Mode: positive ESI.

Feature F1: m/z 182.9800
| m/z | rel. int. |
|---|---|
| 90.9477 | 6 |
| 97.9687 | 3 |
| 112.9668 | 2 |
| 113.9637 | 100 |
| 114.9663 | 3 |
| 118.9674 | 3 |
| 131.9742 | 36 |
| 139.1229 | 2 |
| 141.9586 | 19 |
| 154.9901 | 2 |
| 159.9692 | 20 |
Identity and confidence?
Reads as inorganic or metal-containing ion. (p = 0.80). Observed at 2.2 min.

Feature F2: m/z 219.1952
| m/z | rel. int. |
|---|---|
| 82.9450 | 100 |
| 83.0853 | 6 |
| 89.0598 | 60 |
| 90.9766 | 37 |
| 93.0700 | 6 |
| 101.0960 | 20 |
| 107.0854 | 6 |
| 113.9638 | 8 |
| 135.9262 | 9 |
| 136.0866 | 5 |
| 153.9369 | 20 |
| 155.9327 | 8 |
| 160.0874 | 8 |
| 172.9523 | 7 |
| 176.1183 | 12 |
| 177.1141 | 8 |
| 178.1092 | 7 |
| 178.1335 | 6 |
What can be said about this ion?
Tentative composition C12H27O3+. Observed at 2.1 min.

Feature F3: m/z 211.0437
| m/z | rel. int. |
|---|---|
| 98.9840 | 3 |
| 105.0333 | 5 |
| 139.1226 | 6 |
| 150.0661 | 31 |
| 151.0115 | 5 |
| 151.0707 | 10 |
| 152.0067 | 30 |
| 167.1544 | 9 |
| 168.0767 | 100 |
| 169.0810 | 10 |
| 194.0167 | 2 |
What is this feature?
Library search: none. Formula: undetermined. Observed at 2.2 min.

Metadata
Acquired on: Q Exactive
Run type: blank
Title: ONR MouseStudy
Tags: Sleep Disruption
